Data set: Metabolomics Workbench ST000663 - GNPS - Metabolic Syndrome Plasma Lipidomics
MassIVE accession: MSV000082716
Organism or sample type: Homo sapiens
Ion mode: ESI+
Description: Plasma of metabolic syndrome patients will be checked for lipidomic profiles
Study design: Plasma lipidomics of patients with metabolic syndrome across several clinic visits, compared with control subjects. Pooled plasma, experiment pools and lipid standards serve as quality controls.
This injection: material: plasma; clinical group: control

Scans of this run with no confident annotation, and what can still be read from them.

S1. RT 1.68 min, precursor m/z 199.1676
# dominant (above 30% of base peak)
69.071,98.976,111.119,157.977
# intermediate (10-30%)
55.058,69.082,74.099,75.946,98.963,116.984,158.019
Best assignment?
Ion formula probably C12H23O2+. This spectrum alone may not be enough to confirm it. Some main peaks are unassigned, so the spectrum may be mixed.

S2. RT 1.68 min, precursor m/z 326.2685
# dominant (above 30% of base peak)
183.101 [C10H15O3+],326.269 [C19H36NO3+ precursor]
# intermediate (10-30%)
121.064 [C8H9O+]
# minor (below 10%)
71.087,85.102 [C6H13+],89.061,95.050,165.090,186.221 [C12H28N+],309.240
Which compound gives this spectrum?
Ion formula probably C19H36NO3+.
Chance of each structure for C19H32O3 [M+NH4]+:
- 2-[2-[4-(2-methyloctan-2-yl)phenoxy]ethoxy]ethanol, CCCCCCC(C)(C)c1ccc(OCCOCCO)cc1 (0.27)
- other (0.73)

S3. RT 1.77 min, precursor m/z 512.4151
# dominant (above 30% of base peak)
495.389 [C26H55O8+ (loss of NH3)],512.415 [C26H58NO8+ precursor]
# intermediate (10-30%)
89.060 [C4H9O2+]
# minor (below 10%)
71.086 [C5H11+],133.086 [C6H13O3+],169.196,177.112 [C8H17O4+],184.072 [C9H12O4+•],185.074,186.077 [C8H12NO4+],221.138 [C10H21O5+],257.250,301.275,327.205,441.366,459.386,477.399
Annotation?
[M+NH4]+ of C26H54O8; a weak lead is Dodecylheptaglycol, CCCCCCCCCCCCOCCOCCOCCOCCOCCOCCOCCO or something close to it.
